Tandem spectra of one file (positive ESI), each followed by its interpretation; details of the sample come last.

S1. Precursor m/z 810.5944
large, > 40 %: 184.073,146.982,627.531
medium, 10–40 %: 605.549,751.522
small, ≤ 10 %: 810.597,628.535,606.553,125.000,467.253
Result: Tentatively the lipid PC 38:4 (C46H84NO8P, [M+H]+). A better scan would help confirm this. (p = 0.67). Observed at 21.7 min.
Annotated peaks: m/z 184.073 C5H15NO4P+; m/z 605.549 C39H73O4+; m/z 627.531 C41H71O4+; m/z 751.522 C43H76O8P+ (C3H9N lost); m/z 810.597 C46H85NO8P+ precursor

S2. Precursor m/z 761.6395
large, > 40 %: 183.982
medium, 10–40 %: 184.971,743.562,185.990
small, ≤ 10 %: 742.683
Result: Tentative composition C43H88N2O6P+. What was isolated is the M+2 isotope of that ion. Observed at 21.9 min.

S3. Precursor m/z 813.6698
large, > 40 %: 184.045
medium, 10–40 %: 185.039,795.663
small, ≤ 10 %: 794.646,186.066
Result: Tentative composition C45H93N2NaO6P+. What was isolated is the M+2 isotope of that ion. Observed at 22.0 min.

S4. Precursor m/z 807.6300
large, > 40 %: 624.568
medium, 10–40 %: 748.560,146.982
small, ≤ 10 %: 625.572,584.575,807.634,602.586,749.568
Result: Tentatively the lipid SM 40:2;O2 (C45H89N2O6P, [M+Na]+). (p = 0.51). Observed at 22.0 min.
Annotated peaks: m/z 146.982 C2H5NaO4P+; m/z 748.560 C42H80NNaO6P+ (C3H9N lost); m/z 807.634 C45H89N2NaO6P+ precursor

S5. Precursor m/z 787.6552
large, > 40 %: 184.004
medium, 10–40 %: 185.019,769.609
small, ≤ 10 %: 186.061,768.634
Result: Tentative composition C45H90N2O6P+. What was isolated is the M+2 isotope of that ion. Observed at 22.1 min.

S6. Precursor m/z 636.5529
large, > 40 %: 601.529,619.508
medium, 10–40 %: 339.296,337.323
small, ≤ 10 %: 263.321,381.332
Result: Tentative composition C39H74NO5+. A better scan would help confirm this. Some main peaks are unassigned, so the spectrum may be mixed. Observed at 22.2 min.

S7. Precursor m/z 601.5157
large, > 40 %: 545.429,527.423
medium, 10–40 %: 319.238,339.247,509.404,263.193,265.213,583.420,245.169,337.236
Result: Tentative composition C39H69O4+. A better scan would help confirm this. Some main peaks are unassigned, so the spectrum may be mixed. Observed at 22.2 min.

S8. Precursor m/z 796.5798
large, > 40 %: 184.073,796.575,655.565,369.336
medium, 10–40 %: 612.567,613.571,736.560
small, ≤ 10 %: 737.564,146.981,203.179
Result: Losses from the precursor: C2H4O2 to 736.560, C2H8NO4P to 655.565. Observed at 22.3 min.

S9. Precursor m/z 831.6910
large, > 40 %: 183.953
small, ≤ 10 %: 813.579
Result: Tentative composition C47H96N2O7P+. A better scan would help confirm this. Observed at 22.3 min.

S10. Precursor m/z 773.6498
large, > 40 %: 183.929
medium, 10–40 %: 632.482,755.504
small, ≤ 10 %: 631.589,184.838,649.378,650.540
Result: Tentative composition C44H90N2O6P+. Some main peaks are unassigned, so the spectrum may be mixed. Observed at 22.3 min.

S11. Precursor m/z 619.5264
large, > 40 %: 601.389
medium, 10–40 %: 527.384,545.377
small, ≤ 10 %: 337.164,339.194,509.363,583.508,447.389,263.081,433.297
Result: Composition C39H71O5+; not identified further. A better scan would help confirm this. Some main peaks are unassigned, so the spectrum may be mixed. Observed at 22.3 min.

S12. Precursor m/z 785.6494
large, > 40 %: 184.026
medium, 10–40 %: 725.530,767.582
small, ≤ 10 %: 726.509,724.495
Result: Tentative composition C45H90N2O6P+. A better scan would help confirm this. Observed at 22.4 min.

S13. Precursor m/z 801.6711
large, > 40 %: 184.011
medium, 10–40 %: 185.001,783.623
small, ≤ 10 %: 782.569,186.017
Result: Tentative composition C46H92N2O6P+. What was isolated is the M+2 isotope of that ion. Observed at 22.4 min.

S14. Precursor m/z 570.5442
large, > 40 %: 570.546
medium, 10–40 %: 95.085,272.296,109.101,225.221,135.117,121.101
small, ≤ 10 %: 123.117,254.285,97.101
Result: Tentative composition C35H72NO4+. A better scan would help confirm this. (p = 0.55). Observed at 22.4 min.
Annotated peaks: m/z 95.085 C7H11+; m/z 97.101 C7H13+; m/z 109.101 C8H13+; m/z 121.101 C9H13+; m/z 123.117 C9H15+; m/z 135.117 C10H15+; m/z 225.221 C15H29O+; m/z 570.546 C35H72NO4+ precursor

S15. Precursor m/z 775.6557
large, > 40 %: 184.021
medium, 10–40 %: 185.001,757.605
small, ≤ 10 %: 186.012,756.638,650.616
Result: Tentative composition C44H90N2O6P+. What was isolated is the M+2 isotope of that ion. Observed at 22.5 min.

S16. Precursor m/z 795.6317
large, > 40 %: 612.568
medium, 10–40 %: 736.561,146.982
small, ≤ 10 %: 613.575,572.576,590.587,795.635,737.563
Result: Likely formula C44H89N2O6P ([M+Na]+, ion C44H89N2NaO6P+). (p = 0.78). Observed at 22.5 min.
Annotated peaks: m/z 146.982 C2H5NaO4P+; m/z 736.561 C41H80NNaO6P+ (C3H9N lost); m/z 795.635 C44H89N2NaO6P+ precursor

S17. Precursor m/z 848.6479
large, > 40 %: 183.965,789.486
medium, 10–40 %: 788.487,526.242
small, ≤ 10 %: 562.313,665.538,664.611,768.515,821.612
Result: Tentative composition C50H91NO7P+. A better scan would help confirm this. Observed at 22.6 min.

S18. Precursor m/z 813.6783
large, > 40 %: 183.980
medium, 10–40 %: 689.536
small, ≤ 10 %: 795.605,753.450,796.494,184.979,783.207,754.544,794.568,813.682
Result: Likely formula C47H93N2O6P ([M+H]+, ion C47H94N2O6P+). A better scan would help confirm this. (p = 0.85). Observed at 22.6 min.

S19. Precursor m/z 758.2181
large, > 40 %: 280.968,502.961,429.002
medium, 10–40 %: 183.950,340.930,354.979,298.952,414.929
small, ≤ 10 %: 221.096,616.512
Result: Likely siloxane background ion. A better scan would help confirm this. (p = 0.93). Observed at 22.7 min.

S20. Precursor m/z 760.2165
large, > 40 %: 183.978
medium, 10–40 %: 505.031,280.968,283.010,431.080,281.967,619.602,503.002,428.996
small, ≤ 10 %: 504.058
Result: Likely siloxane background ion. A better scan would help confirm this. (p = 0.93). Observed at 22.7 min.

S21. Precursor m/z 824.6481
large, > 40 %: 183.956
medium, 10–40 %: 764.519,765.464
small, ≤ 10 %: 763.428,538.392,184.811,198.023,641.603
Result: Likely formula C48H92NO8P ([M+H-H2O]+, ion C48H91NO7P+). (p = 0.72). Observed at 22.7 min.

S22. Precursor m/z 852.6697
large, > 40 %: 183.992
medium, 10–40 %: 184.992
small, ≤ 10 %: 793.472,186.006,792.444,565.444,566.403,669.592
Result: Tentative composition C50H93NO7P+. What was isolated is the M+2 isotope of that ion. (p = 0.63). Observed at 22.7 min.

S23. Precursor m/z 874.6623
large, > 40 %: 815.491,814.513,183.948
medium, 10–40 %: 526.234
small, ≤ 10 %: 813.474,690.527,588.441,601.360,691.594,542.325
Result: Composition C52H93NO7P+; not identified further. A better scan would help confirm this. Some main peaks are unassigned, so the spectrum may be mixed. Observed at 22.7 min.

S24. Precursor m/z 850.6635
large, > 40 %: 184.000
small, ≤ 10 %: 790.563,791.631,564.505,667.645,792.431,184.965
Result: Likely formula C50H92NO7P ([M+H]+, ion C50H93NO7P+). A better scan would help confirm this. (p = 0.74). Observed at 22.8 min.
Annotated peaks: m/z 184.000 C3H7NO6P+; m/z 791.631 C48H88O6P+ (C2H5NO lost)

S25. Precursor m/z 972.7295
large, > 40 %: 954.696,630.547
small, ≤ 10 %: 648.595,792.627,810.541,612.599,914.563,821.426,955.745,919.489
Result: Tentatively the lipid Hex2Cer 42:2;O2 (C54H101NO13, [M+H]+). (p = 0.57). Observed at 22.8 min.
Annotated peaks: m/z 630.547 C40H72NO4+; m/z 954.696 C54H98O13+•

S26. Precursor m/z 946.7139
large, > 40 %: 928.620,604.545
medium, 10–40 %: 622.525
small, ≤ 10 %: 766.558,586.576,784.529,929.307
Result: Composition C52H100NO13+; not identified further. A better scan would help confirm this. Some main peaks are unassigned, so the spectrum may be mixed. Observed at 22.9 min.

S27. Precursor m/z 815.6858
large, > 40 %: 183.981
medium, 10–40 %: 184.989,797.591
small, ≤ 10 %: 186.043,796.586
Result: Tentative composition C47H94N2O6P+. What was isolated is the M+2 isotope of that ion. Observed at 22.9 min.

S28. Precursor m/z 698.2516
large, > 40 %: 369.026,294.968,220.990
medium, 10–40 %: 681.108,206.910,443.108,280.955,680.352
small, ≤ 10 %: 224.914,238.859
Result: Likely siloxane background ion. A better scan would help confirm this. (p = 0.93). Observed at 22.9 min.

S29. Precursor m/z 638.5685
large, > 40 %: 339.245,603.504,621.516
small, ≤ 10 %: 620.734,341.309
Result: Composition C39H76NO5+; not identified further. A better scan would help confirm this. Some main peaks are unassigned, so the spectrum may be mixed. Observed at 23.2 min.

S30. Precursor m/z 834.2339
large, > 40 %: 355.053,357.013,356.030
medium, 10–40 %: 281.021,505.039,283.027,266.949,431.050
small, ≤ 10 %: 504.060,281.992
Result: Likely siloxane background ion. A better scan would help confirm this. (p = 0.93). Observed at 23.3 min.

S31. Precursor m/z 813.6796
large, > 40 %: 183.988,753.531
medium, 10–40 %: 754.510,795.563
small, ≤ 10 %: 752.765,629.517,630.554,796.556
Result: Likely formula C47H93N2O6P ([M+H]+, ion C47H94N2O6P+). A better scan would help confirm this. (p = 0.74). Observed at 23.4 min.

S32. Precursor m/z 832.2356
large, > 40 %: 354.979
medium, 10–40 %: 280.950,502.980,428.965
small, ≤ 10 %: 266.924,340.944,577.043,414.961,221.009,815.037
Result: Likely siloxane background ion. A better scan would help confirm this. (p = 0.93). Observed at 23.4 min.

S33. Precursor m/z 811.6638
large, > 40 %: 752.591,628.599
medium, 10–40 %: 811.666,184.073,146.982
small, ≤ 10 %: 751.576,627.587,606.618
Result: Likely the lipid SM 40:0;O2 (C45H93N2O6P, [M+Na]+). (p = 0.77). Observed at 23.5 min.
Annotated peaks: m/z 146.982 C2H5NaO4P+; m/z 752.591 C42H84NNaO6P+ (C3H9N lost); m/z 811.666 C45H93N2NaO6P+ precursor

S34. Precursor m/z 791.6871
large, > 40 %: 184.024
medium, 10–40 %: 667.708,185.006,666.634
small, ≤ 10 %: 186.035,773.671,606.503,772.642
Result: Tentative composition C45H94N2O6P+. What was isolated is the M+2 isotope of that ion. Observed at 23.5 min.

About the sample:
Sample origin: Homo sapiens
MS platform: LTQ Velos ETD
Study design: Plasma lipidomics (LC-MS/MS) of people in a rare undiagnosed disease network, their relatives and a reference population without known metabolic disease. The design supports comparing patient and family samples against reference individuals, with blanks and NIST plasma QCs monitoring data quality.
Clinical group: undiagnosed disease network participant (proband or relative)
Method: LC-MS/MS lipidomics positive mode
Material: blood plasma
Title: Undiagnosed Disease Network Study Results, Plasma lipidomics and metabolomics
